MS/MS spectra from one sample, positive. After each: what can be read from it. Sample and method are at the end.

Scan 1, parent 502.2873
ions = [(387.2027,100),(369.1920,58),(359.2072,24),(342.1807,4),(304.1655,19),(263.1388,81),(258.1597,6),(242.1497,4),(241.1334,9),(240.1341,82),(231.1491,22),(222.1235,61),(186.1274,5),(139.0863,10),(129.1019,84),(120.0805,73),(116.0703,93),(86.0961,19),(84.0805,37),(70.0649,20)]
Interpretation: Low-mass fragments fit 120.0805 C8H10N+, 116.0703 C5H10NO2+, 86.0961 C5H12N+, 84.0805 C5H10N+, 70.0649 C4H8N+. Observed at 3.6 min.

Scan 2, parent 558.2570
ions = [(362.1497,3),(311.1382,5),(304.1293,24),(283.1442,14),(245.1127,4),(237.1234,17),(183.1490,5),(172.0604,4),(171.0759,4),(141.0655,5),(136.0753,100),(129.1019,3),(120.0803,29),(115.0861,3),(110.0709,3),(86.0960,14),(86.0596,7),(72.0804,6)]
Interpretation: Ion formula probably C27H36N5O8+. Observed at 3.6 min.
Annotated peaks: 72.0804 C4H10N+; 86.0596 C4H8NO+; 86.0960 C5H12N+; 120.0803 C8H10N+; 136.0753 C8H10NO+; 141.0655 C6H9N2O2+; 171.0759 C7H11N2O3+; 183.1490 C10H19N2O+; 237.1234 C12H17N2O3+; 283.1442 C17H19N2O2+; 304.1293 C15H18N3O4+; 311.1382 C18H19N2O3+

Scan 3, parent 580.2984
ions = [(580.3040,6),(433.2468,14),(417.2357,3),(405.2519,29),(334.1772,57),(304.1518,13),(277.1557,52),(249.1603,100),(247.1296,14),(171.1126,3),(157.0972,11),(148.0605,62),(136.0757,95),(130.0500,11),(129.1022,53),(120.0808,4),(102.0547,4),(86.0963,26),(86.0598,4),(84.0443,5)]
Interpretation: Ion formula probably C27H42N5O9+. Observed at 3.6 min.
Annotated peaks: 84.0443 C4H6NO+; 86.0598 C4H8NO+; 86.0963 C5H12N+; 102.0547 C4H8NO2+; 129.1022 C6H13N2O+; 130.0500 C5H8NO3+; 136.0757 C8H10NO+; 148.0605 C5H10NO4+; 157.0972 C7H13N2O2+; 247.1296 C10H19N2O5+; 249.1603 C14H21N2O2+; 277.1557 C15H21N2O3+; 580.3040 C27H42N5O9+ precursor
Possible structures for C27H41N5O9 [M+H]+ (probability): 10% CCC(C)C(NC(=O)C(N)CCC(=O)O)C(=O)NC(Cc1ccc(O)cc1)C(=O)NCC(=O)NC(C(=O)O)C(C)C; 4% CC(=O)NC(CCCCN)C(=O)NC(CC(C)C)C(=O)NC(Cc1ccc(O)cc1)C(=O)NC(CC(=O)O)C(=O)O; 4% CCC(C)C(NC(=O)C(N)Cc1ccc(O)cc1)C(=O)NCC(=O)NC(CC(=O)O)C(=O)NC(CC(C)C)C(=O)O (in silico); 82% none of these

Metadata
Species: Burkholderia
MS platform: Orbitrap ID-X
Study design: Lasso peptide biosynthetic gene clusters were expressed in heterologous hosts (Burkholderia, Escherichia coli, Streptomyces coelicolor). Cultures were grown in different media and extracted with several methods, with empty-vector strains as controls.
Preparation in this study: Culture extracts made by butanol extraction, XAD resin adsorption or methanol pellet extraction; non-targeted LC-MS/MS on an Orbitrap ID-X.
Sample metadata: method: Orbitrap ID-X LC-MS/MS; extract: XAD resin; medium: M20
Study: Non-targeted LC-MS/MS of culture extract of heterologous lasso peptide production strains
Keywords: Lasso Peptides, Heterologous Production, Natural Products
